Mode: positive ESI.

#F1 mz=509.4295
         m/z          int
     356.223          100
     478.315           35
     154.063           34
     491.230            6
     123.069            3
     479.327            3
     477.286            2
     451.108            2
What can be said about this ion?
Ion formula probably C30H57N2O4+. This scan alone may not settle the call. tR 3.6 min.

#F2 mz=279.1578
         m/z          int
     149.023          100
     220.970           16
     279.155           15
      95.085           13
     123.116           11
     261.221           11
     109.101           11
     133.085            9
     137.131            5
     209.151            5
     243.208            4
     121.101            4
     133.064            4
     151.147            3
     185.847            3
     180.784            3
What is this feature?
Likely formula C16H22O4 ([M+H]+, ion C16H23O4+). Class: Benzene and substituted derivatives. tR 3.8 min.
Fragment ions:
  m/z 149.023 C8H5O3+ (loss of C8H18O)
  m/z 137.131 C10H17+ (loss of C6H6O4)
  m/z 123.116 C9H15+ (loss of C7H8O4)
  m/z 109.101 C8H13+ (loss of C8H10O4)
  m/z 95.085 C7H11+ (loss of C9H12O4)
Ranked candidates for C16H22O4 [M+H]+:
  Dibutyl phthalate, CCCCOC(=O)c1ccccc1C(=O)OCCCC (0.30)
  Diisobutyl phthalate, CC(C)COC(=O)c1ccccc1C(=O)OCC(C)C (0.07)
  MEHP, CCCCC(CC)COC(=O)c1ccccc1C(=O)O (0.05)
  none of these (0.58)

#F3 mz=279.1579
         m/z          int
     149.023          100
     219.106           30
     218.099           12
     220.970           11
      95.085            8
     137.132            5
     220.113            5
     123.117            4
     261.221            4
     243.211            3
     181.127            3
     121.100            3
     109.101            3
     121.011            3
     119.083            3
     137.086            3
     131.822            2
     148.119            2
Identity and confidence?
Tentatively Dibutyl phthalate, CCCCOC(=O)c1ccccc1C(=O)OCCCC or a related isomer (C16H22O4, [M+H]+). Class: Benzene and substituted derivatives. tR 3.1 min.
Fragment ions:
  m/z 149.023 C8H5O3+ (loss of C8H18O)
  m/z 137.132 C10H17+ (loss of C6H6O4)
  m/z 123.117 C9H15+ (loss of C7H8O4)
  m/z 95.085 C7H11+ (loss of C9H12O4)
Ranked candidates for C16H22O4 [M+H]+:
  Dibutyl phthalate, CCCCOC(=O)c1ccccc1C(=O)OCCCC (0.09)
  Diisobutyl phthalate, CC(C)COC(=O)c1ccccc1C(=O)OCC(C)C (0.04)
  Octyl hydrogen phthalate, CCCCCCCCOC(=O)c1ccccc1C(=O)O (0.03)
  none of these (0.84)

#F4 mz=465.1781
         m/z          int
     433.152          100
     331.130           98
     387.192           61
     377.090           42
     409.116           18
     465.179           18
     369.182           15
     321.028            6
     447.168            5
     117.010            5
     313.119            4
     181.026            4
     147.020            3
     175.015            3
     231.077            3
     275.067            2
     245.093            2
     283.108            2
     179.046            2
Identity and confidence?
Tentative formulas, best first: C20H35O8P2+ 0.59. The first would be C20H34O8P2 as [M+H]+. Assuming C20H35O8P2+: assigned ions: 447.168 C20H33O7P2+, 433.152 C19H31O7P2+, 409.116 C16H27O8P2+, 377.090 C15H23O7P2+, 369.182 C19H30O5P+, 321.028 C11H15O7P2+, 313.119 C15H22O5P+, 181.026 C5H10O5P+. Precursor loses CH4O to 433.152, C4H8 to 409.116. tR 4.1 min.

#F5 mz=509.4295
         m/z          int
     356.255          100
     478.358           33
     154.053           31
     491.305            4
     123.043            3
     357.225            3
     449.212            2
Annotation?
Ion formula probably C30H57N2O4+. This scan alone may not settle the call. tR 3.4 min.

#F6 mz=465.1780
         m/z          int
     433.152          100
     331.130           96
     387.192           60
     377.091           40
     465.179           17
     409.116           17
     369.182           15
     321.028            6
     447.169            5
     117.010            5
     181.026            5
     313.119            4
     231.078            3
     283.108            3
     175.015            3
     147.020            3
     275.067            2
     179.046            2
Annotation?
Tentative formulas, best first: C20H35O8P2+ 0.61. The first would be C20H34O8P2 as [M+H]+. Assuming C20H35O8P2+: peaks explained: 447.169 C20H33O7P2+, 433.152 C19H31O7P2+, 409.116 C16H27O8P2+, 377.091 C15H23O7P2+, 369.182 C19H30O5P+, 321.028 C11H15O7P2+, 313.119 C15H22O5P+, 181.026 C5H10O5P+. Precursor loses CH4O to 433.152, C4H8 to 409.116. tR 4.0 min.

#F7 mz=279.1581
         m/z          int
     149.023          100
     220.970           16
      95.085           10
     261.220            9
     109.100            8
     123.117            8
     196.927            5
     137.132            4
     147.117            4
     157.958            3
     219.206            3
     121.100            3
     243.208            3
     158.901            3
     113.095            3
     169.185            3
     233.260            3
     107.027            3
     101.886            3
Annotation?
Likely formula C16H22O4 ([M+H]+, ion C16H23O4+). Class: Benzene and substituted derivatives. tR 3.2 min.
Fragment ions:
  m/z 149.023 C8H5O3+ (loss of C8H18O)
  m/z 147.117 C11H15+ (loss of C5H8O4)
  m/z 137.132 C10H17+ (loss of C6H6O4)
  m/z 123.117 C9H15+ (loss of C7H8O4)
  m/z 109.100 C8H13+ (loss of C8H10O4)
  m/z 95.085 C7H11+ (loss of C9H12O4)
Ranked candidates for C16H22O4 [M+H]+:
  Dibutyl phthalate, CCCCOC(=O)c1ccccc1C(=O)OCCCC (0.30)
  Diisobutyl phthalate, CC(C)COC(=O)c1ccccc1C(=O)OCC(C)C (0.11)
  MEHP, CCCCC(CC)COC(=O)c1ccccc1C(=O)O (0.08)
  Octyl hydrogen phthalate, CCCCCCCCOC(=O)c1ccccc1C(=O)O (0.05)
  none of these (0.46)

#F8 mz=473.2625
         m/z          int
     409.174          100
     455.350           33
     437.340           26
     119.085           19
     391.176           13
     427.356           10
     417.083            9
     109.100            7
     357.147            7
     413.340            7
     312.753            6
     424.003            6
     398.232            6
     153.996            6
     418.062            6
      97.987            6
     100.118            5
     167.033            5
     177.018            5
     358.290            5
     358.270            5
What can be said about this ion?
Low-mass fragments fit 119.085 C9H11+, 109.100 C8H13+. tR 4.0 min.

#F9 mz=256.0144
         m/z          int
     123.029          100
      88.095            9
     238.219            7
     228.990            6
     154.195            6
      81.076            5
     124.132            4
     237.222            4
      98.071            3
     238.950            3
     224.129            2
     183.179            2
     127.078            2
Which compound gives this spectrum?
Ion formula probably C9H8Cl2N5+. This scan alone may not settle the call. Much of the strong signal is not assigned to this ion. tR 3.0 min.

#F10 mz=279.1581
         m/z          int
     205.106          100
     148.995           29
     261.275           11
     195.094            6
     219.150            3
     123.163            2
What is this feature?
Ion formula C16H23O4+; adduct and structure open. This scan alone may not settle the call. Much of the strong signal is not assigned to this ion. tR 3.6 min.

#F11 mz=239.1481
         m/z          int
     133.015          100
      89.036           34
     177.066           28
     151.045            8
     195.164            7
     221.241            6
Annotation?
Ion formula C10H23O6+; adduct and structure open. This scan alone may not settle the call. Much of the strong signal is not assigned to this ion. tR 2.6 min.

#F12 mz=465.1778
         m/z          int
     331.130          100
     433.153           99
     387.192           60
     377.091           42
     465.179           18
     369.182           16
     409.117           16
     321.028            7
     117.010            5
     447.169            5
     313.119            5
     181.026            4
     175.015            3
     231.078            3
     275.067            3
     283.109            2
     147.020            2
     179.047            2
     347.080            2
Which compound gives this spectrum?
Tentative formulas, best first: C20H35O8P2+ 0.67. The first would be C20H34O8P2 as [M+H]+. Assuming C20H35O8P2+: fragment formulas: 447.169 C20H33O7P2+, 433.153 C19H31O7P2+, 409.117 C16H27O8P2+, 377.091 C15H23O7P2+, 369.182 C19H30O5P+, 321.028 C11H15O7P2+, 313.119 C15H22O5P+, 181.026 C5H10O5P+. Precursor loses CH4O to 433.153, C4H8 to 409.117. tR 4.2 min.

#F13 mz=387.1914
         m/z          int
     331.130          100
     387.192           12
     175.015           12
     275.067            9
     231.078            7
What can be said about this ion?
Tentative formulas, best first: C19H32O6P+ 0.45. Precursor loses C4H8 to 331.130. tR 4.0 min.

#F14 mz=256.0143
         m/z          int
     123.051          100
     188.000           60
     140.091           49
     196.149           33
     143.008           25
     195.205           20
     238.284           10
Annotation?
Ion formula probably C9H8Cl2N5+. This scan alone may not settle the call. Much of the strong signal is not assigned to this ion. tR 2.8 min.

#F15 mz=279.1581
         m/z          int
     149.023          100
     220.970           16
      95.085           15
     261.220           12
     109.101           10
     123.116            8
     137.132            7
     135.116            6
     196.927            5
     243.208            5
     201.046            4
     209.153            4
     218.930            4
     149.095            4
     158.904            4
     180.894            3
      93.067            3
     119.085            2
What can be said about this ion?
Likely formula C16H22O4 ([M+H]+, ion C16H23O4+). Class: Benzene and substituted derivatives. tR 3.4 min.
Fragment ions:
  m/z 209.153 C13H21O2+ (loss of C3H2O2)
  m/z 149.023 C8H5O3+ (loss of C8H18O)
  m/z 137.132 C10H17+ (loss of C6H6O4)
  m/z 135.116 C10H15+ (loss of C6H8O4)
  m/z 123.116 C9H15+ (loss of C7H8O4)
  m/z 109.101 C8H13+ (loss of C8H10O4)
  m/z 95.085 C7H11+ (loss of C9H12O4)
Ranked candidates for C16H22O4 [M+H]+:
  Dibutyl phthalate, CCCCOC(=O)c1ccccc1C(=O)OCCCC (0.30)
  Diisobutyl phthalate, CC(C)COC(=O)c1ccccc1C(=O)OCC(C)C (0.11)
  MEHP, CCCCC(CC)COC(=O)c1ccccc1C(=O)O (0.08)
  Octyl hydrogen phthalate, CCCCCCCCOC(=O)c1ccccc1C(=O)O (0.05)
  none of these (0.46)

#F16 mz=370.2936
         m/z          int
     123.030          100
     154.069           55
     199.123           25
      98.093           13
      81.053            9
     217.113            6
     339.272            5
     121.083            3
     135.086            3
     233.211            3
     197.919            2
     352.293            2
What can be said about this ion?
Ion formula probably C21H40NO4+. This scan alone may not settle the call. Much of the strong signal is not assigned to this ion. tR 3.7 min.

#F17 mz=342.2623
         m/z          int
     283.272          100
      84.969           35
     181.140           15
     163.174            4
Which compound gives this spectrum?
Ion formula probably C19H36NO4+. This scan alone may not settle the call. Much of the strong signal is not assigned to this ion. tR 3.9 min.

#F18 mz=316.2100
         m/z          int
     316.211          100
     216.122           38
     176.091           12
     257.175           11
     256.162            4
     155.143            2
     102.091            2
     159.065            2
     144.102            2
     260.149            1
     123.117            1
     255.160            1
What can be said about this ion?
Likely formula C16H29NO5 ([M+H]+, ion C16H30NO5+). tR 3.2 min.
Fragment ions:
  m/z 316.211 precursor
  m/z 257.175 C14H25O4+ (loss of C2H5NO)
  m/z 216.122 C10H18NO4+ (loss of C6H12O)
  m/z 176.091 C7H14NO4+ (loss of C9H16O)
  m/z 159.065 C7H11O4+ (loss of C9H19NO)
  m/z 155.143 C10H19O+ (loss of C6H11NO4)
  m/z 144.102 C7H14NO2+ (loss of C9H16O3)
  m/z 102.091 C5H12NO+
Ranked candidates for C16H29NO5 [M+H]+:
  COC(=O)CCC(=O)OCCN1C(C)(C)CC(O)CC1(C)C (0.37)
  C=C(CC(=O)OC)OOCCN1C(C)(C)CC(O)CC1(C)C (0.17)
  none of these (0.46)

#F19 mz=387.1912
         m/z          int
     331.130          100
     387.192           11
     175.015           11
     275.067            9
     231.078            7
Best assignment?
Tentative formulas, best first: C19H32O6P+ 0.57; C24H28NaO3+ 0.09. Assuming C19H32O6P+: peaks explained: 331.130 C15H24O6P+, 275.067 C11H16O6P+, 231.078 C10H16O4P+, 175.015 C6H8O4P+. Precursor loses C4H8 to 331.130. tR 4.2 min.

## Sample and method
Source: Homo sapiens
MS platform: LTQ Velos ETD
Preparation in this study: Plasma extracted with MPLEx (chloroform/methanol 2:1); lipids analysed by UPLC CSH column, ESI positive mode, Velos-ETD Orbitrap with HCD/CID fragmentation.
Method: LC-MS/MS lipidomics, positive mode
Clinical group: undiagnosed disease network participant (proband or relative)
Material: blood plasma
Data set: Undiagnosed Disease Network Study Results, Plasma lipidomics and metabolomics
